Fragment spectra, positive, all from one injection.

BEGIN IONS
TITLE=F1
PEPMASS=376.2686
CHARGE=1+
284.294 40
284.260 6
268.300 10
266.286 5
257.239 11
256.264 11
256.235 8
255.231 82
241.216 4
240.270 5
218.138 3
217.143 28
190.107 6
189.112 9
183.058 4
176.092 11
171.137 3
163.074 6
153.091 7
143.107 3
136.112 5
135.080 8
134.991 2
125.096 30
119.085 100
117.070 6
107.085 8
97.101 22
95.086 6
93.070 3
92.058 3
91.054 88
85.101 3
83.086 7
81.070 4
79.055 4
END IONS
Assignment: Ion formula probably C19H38NO6+. Confidence 0.79. Retention time: 5.8 min.
Annotated peaks: 256.264 = C16H34NO+; 255.231 = C16H31O2+; 241.216 = C15H29O2+; 217.143 = C11H21O4+; 190.107 = C8H16NO4+; 189.112 = C9H17O4+; 176.092 = C7H14NO4+; 153.091 = C9H13O2+; 135.080 = C9H11O+; 125.096 = C8H13O+; 119.085 = C9H11+; 117.070 = C9H9+; 107.085 = C8H11+; 97.101 = C7H13+; 95.086 = C7H11+; 91.054 = C7H7+; 83.086 = C6H11+; 81.070 = C6H9+; 79.055 = C6H7+

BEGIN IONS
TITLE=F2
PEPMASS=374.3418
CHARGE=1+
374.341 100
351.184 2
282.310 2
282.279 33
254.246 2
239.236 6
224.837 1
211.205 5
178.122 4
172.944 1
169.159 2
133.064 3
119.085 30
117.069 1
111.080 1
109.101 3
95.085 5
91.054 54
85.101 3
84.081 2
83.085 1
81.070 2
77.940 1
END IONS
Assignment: Likely formula C25H43NO ([M+H]+, ion C25H44NO+). Confidence 0.76. Retention time: 6.1 min.
Annotated peaks: 374.341 = precursor; 282.279 = C18H36NO+ loss of C7H8; 239.236 = C16H31O+; 211.205 = C14H27O+; 178.122 = C11H16NO+; 169.159 = C11H21O+; 133.064 = C9H9O+; 119.085 = C9H11+; 109.101 = C8H13+; 95.085 = C7H11+; 91.054 = C7H7+; 85.101 = C6H13+; 81.070 = C6H9+
Possible structures for C25H43NO [M+H]+ (probability): CCCCCCCCCCCCCCCC(=O)NC(C)Cc1ccccc1 (in silico) (18%); CCCCCCCCCCCCCCCC(=O)NCC(C)c1ccccc1 (in silico) (3%); other (79%)

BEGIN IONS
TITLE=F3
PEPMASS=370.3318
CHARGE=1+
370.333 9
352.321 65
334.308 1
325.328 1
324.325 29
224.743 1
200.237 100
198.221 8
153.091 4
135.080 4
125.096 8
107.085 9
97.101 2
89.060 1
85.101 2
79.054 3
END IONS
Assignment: Likely formula C22H43NO3 ([M+H]+, ion C22H44NO3+). Confidence 0.97. Retention time: 7.0 min.
Annotated peaks: 370.333 = precursor; 352.321 = C22H42NO2+ loss of H2O; 324.325 = C21H42NO+ loss of CH2O2; 200.237 = C13H30N+; 198.221 = C13H28N+; 153.091 = C9H13O2+; 125.096 = C8H13O+; 107.085 = C8H11+
Possible structures for C22H43NO3 [M+H]+ (probability): CCCCCCCCCCCCCNC(=O)CCCCCCCC(=O)O (in silico) (10%); CC(C)CCCCCCCCCCNC(=O)CCCCCCCC(=O)O (in silico) (3%); other (87%)

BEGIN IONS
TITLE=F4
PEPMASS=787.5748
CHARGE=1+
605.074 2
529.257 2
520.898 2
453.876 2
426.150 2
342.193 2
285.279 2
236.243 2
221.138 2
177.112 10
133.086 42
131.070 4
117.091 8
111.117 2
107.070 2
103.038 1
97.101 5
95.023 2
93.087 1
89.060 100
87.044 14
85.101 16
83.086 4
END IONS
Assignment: [M+H]+ of C40H82O14; a weak lead is CCCCCCCCCCCCCCOCCOCCOCCOCCOCCOCCOCCOCCOCCOCCOCCOCCOCCO or something close to it. Confidence 0.52. Retention time: 7.1 min.
Annotated peaks: 177.112 = C8H17O4+; 133.086 = C6H13O3+; 117.091 = C6H13O2+; 97.101 = C7H13+; 89.060 = C4H9O2+; 87.044 = C4H7O2+; 85.101 = C6H13+
Possible structures for C40H82O14 [M+H]+ (probability): CCCCCCCCCCCCCCOCCOCCOCCOCCOCCOCCOCCOCCOCCOCCOCCOCCOCCO (41%); other (59%)

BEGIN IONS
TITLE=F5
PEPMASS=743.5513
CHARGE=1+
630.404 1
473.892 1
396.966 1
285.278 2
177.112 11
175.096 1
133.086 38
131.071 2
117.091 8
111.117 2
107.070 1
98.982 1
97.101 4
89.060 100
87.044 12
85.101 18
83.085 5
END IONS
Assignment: [M+H]+ of C38H78O13; a weak lead is CCCCCCCCCCCCCCOCCOCCOCCOCCOCCOCCOCCOCCOCCOCCOCCOCCO or something close to it. Likely class: Organooxygen compounds. Confidence 0.53. Retention time: 7.1 min.
Annotated peaks: 177.112 = C8H17O4+; 133.086 = C6H13O3+; 117.091 = C6H13O2+; 97.101 = C7H13+; 89.060 = C4H9O2+; 87.044 = C4H7O2+; 85.101 = C6H13+; 83.085 = C6H11+
Possible structures for C38H78O13 [M+H]+ (probability): CCCCCCCCCCCCCCOCCOCCOCCOCCOCCOCCOCCOCCOCCOCCOCCOCCO (53%); other (47%)

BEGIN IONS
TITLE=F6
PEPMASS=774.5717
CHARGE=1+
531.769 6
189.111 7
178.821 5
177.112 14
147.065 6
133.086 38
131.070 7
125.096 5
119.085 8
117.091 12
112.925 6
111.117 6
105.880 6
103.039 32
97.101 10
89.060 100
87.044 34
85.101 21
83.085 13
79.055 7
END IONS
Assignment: Small ions: 133.086 C6H13O3+, 131.070 C6H11O3+, 125.096 C8H13O+, 119.085 C9H11+, 117.091 C6H13O2+, 111.117 C8H15+, 103.039 C4H7O3+, 97.101 C7H13+, 89.060 C4H9O2+, 87.044 C4H7O2+, 85.101 C6H13+, 83.085 C6H11+, 79.055 C6H7+. Retention time: 7.1 min.

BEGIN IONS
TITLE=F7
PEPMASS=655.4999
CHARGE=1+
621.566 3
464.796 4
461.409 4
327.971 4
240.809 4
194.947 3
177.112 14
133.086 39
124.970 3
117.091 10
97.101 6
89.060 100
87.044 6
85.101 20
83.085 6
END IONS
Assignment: Small ions: 133.086 C6H13O3+, 117.091 C6H13O2+, 97.101 C7H13+, 89.060 C4H9O2+, 87.044 C4H7O2+, 85.101 C6H13+, 83.085 C6H11+. Retention time: 7.2 min.

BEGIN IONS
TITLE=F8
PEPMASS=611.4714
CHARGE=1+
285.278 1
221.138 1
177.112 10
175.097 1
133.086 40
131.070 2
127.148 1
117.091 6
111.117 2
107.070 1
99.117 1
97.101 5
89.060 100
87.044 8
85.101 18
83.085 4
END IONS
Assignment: Ion formula probably C32H67O10+. This ion alone may not settle the call. Confidence 0.79. Retention time: 7.2 min.
Annotated peaks: 177.112 = C8H17O4+; 133.086 = C6H13O3+; 117.091 = C6H13O2+; 97.101 = C7H13+; 89.060 = C4H9O2+; 87.044 = C4H7O2+; 85.101 = C6H13+; 83.085 = C6H11+

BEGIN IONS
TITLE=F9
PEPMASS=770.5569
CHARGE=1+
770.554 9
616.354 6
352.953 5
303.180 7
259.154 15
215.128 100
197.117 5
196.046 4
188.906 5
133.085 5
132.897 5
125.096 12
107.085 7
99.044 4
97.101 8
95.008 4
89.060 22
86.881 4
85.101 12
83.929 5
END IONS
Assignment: Small ions: 125.096 C8H13O+, 107.085 C8H11+, 97.101 C7H13+, 89.060 C4H9O2+, 85.101 C6H13+. Retention time: 7.2 min.

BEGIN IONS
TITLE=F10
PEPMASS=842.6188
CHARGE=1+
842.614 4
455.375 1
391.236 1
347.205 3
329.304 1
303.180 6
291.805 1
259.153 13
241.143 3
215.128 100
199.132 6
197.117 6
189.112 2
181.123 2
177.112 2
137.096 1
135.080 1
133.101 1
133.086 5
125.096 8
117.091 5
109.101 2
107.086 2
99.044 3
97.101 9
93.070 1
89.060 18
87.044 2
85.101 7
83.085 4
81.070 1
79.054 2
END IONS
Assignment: Small ions: 125.096 C8H13O+, 117.091 C6H13O2+, 97.101 C7H13+, 89.060 C4H9O2+, 85.101 C6H13+. Retention time: 7.7 min.

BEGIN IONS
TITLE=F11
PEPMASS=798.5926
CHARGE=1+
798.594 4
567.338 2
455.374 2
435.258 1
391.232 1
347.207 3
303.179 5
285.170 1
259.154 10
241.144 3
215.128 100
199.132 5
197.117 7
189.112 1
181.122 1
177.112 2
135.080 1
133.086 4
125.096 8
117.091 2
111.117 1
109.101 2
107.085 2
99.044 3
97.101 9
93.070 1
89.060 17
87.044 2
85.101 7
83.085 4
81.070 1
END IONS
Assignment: Small ions: 125.096 C8H13O+, 97.101 C7H13+, 89.060 C4H9O2+, 85.101 C6H13+. Retention time: 7.7 min.

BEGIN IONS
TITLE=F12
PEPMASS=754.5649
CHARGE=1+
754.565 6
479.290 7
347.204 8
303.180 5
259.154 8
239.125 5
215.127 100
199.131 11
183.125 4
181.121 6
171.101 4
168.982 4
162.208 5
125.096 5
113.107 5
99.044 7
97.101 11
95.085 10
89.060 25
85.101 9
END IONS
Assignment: Small ions: 125.096 C8H13O+, 99.044 C5H7O2+, 97.101 C7H13+, 95.085 C7H11+, 89.060 C4H9O2+, 85.101 C6H13+. Retention time: 7.8 min.

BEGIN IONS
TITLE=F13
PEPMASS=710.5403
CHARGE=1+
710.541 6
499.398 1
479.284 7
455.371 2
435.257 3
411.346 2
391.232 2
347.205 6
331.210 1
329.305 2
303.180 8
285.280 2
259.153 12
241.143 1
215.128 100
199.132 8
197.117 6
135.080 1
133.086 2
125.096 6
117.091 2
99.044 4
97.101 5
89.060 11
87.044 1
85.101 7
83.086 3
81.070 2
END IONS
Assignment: Small ions: 125.096 C8H13O+, 97.101 C7H13+, 89.060 C4H9O2+, 85.101 C6H13+. Retention time: 7.8 min.

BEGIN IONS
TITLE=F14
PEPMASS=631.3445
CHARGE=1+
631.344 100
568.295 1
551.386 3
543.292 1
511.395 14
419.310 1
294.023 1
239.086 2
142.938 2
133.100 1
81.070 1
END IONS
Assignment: Losses from the precursor: SO3 to 551.386. Small ions: 81.070 C6H9+. Retention time: 7.8 min.

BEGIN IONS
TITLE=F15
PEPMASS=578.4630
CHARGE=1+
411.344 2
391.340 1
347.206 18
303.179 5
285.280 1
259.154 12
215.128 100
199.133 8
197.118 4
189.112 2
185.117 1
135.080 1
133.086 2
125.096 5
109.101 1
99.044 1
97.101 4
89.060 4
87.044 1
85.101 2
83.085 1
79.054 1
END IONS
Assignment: Small ions: 125.096 C8H13O+. Ranked ion formulas (unconfirmed): C31H64NO8+, score 0.20. Retention time: 7.9 min.

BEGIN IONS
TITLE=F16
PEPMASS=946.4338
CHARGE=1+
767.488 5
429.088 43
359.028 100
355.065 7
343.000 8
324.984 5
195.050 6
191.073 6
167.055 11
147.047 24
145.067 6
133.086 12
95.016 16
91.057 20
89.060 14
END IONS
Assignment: Small ions: 133.086 C6H13O3+, 89.060 C4H9O2+. Retention time: 8.0 min.

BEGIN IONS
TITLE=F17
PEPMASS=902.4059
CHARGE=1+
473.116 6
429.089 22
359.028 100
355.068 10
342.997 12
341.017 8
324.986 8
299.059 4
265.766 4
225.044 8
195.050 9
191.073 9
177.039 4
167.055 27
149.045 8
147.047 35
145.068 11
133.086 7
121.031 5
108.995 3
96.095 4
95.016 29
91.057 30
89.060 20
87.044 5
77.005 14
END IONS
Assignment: Small ions: 133.086 C6H13O3+, 89.060 C4H9O2+. Retention time: 8.0 min.

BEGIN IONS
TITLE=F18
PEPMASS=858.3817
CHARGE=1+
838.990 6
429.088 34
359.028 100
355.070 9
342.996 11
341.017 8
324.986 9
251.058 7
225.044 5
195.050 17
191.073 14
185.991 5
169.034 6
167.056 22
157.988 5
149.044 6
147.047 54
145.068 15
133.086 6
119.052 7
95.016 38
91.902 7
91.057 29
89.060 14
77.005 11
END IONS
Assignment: Small ions: 149.044 C5H9O5+, 133.086 C6H13O3+, 89.060 C4H9O2+. Retention time: 8.1 min.

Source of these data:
Species named by the depositors: Homo sapiens
MS platform: Q Exactive
Material: surface swab
Setting: house
Extract: ethanol
Study: Homechem LCMS data
